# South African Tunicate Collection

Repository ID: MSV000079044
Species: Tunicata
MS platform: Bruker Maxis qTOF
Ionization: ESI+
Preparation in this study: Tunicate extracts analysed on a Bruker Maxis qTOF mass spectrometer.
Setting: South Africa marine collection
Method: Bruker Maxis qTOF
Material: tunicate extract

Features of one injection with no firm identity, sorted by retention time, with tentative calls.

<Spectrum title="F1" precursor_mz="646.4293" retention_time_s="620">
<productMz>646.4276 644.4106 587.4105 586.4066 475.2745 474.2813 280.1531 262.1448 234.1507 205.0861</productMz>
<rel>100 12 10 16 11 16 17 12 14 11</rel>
<assignment>"C35H61NNaO8+ precursor" "" "" "C33H57NNaO6+ loss of C2H4O2" "" "C25H41NNaO6+" "" "C15H20NO3+" "C14H20NO2+" "C12H13O3+"</assignment>
</Spectrum>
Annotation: Ion C35H61NNaO8+, likely [M+Na]+ of C35H61NO8; structure open. This scan alone may not settle the call.

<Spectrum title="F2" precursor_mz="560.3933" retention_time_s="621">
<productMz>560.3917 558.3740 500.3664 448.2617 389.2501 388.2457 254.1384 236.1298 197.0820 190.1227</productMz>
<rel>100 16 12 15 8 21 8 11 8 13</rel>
<assignment>"C31H55NNaO6+ precursor" "" "" "" "" "C21H35NNaO4+" "" "C13H18NO3+" "C10H13O4+" "C12H16NO+"</assignment>
</Spectrum>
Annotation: Ion C31H55NNaO6+, likely [M+Na]+ of C31H55NO6; structure open.

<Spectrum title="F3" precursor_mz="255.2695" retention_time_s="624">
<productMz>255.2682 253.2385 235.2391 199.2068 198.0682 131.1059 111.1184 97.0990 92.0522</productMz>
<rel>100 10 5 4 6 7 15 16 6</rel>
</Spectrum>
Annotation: Composition C17H35O+; not identified further. This scan alone may not settle the call.

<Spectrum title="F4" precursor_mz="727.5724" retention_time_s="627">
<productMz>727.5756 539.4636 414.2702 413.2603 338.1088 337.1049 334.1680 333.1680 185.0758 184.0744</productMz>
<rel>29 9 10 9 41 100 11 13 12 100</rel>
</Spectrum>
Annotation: Best ion formula, uncertain: C41H80N2O6P+.

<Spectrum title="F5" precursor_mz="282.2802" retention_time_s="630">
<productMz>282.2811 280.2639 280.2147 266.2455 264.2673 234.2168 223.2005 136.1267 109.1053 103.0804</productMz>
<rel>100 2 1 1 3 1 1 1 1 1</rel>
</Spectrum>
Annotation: Best ion formula, uncertain: C18H36NO+.

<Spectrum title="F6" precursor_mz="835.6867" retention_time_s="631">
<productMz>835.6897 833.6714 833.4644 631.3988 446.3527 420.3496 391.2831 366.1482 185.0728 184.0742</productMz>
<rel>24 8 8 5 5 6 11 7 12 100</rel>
<assignment>"C46H96N2O8P+ precursor" "" "" "" "" "C26H46NO3+" "" "" "" "C5H15NO4P+"</assignment>
</Spectrum>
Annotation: Best ion formula, uncertain: C46H96N2O8P+.

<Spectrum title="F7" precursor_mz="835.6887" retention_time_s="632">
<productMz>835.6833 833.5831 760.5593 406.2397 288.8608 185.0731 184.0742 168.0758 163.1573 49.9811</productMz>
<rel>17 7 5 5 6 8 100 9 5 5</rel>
<assignment>"C46H96N2O8P+ precursor" "" "" "" "" "" "C5H15NO4P+" "" "" ""</assignment>
</Spectrum>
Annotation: Best ion formula, uncertain: C46H96N2O8P+.

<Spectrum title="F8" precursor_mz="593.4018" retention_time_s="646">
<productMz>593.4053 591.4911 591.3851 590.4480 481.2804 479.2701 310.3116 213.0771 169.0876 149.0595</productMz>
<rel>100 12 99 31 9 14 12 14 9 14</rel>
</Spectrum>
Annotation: Best ion formula, uncertain: C32H58NaO8+. This scan alone may not settle the call.

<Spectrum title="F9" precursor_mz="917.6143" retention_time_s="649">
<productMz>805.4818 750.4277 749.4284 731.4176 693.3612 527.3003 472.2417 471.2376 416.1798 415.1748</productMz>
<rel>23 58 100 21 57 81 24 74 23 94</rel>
<assignment>"" "" "C44H61O10+" "C44H59O9+" "C40H53O10+" "C31H43O7+" "" "C27H35O7+" "" "C23H27O7+"</assignment>
</Spectrum>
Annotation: [M+H]+ of C56H84O10; best candidate, uncertain: CC(C)(C)c1cc(CCC(=O)OCC(CO)(COC(=O)CCc2cc(C(C)(C)C)c(O)c(C(C)(C)C)c2)COC(=O)CCc2cc(C(C)(C)C)c(O)c(C(C)(C)C)c2)cc(C(C)(C)C)c1O.
Ranked candidates for C56H84O10 [M+H]+: 0.66 CC(C)(C)c1cc(CCC(=O)OCC(CO)(COC(=O)CCc2cc(C(C)(C)C)c(O)c(C(C)(C)C)c2)COC(=O)CCc2cc(C(C)(C)C)c(O)c(C(C)(C)C)c2)cc(C(C)(C)C)c1O; 0.34 something else

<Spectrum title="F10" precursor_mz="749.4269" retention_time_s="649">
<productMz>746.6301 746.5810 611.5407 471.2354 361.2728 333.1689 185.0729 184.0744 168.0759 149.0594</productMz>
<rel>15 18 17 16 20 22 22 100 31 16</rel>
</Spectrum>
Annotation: No confident match or formula.

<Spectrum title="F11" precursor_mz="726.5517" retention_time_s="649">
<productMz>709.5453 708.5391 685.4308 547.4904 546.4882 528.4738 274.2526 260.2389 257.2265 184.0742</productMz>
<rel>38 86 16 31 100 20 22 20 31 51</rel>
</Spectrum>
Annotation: Neutral losses: H2O to 708.5391, C6H12O6 to 546.4882. Formula candidates: C41H76NO9+ (score 0.80, explains 82%). The first would be C41H75NO9 as [M+H]+. Assuming C41H76NO9+: main product ions: 708.5391 C41H74NO8+, 546.4882 C35H64NO3+, 274.2526 C19H32N+, 260.2389 C18H30N+, 257.2265 C19H29+.

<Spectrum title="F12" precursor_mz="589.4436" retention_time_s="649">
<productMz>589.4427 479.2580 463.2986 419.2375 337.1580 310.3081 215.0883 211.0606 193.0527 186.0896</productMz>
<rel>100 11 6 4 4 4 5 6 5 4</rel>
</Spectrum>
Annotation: No annotation.

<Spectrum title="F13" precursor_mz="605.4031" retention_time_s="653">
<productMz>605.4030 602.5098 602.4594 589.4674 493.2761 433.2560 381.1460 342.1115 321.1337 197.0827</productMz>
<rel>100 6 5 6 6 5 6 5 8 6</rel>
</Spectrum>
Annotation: Best ion formula, uncertain: C33H58NaO8+. This scan alone may not settle the call.

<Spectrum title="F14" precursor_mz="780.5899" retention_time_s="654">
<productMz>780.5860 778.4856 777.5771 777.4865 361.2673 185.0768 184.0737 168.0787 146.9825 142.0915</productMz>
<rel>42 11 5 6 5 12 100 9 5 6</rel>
<assignment>"C45H83NO7P+ precursor" "" "" "" "" "" "C5H15NO4P+" "C5H15NO3P+" "" ""</assignment>
</Spectrum>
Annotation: Ion C45H83NO7P+, likely [M+H]+ of C45H82NO7P; structure open.

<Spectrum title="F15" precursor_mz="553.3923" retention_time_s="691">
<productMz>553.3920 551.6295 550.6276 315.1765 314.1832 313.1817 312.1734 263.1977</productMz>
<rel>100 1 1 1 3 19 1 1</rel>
<assignment>"C30H58NaO5S+ precursor" "" "" "" "" "" "" "C15H28NaO2+"</assignment>
</Spectrum>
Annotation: Ion C30H58NaO5S+, likely [M+Na]+ of C30H58O5S; structure open.
Ranked candidates for C30H58O5S [M+Na]+: 0.37 Didodecyl 3,3'-sulphinylbispropionate, CCCCCCCCCCCCOC(=O)CC[S+]([O-])CCC(=O)OCCCCCCCCCCCC; 0.63 something else
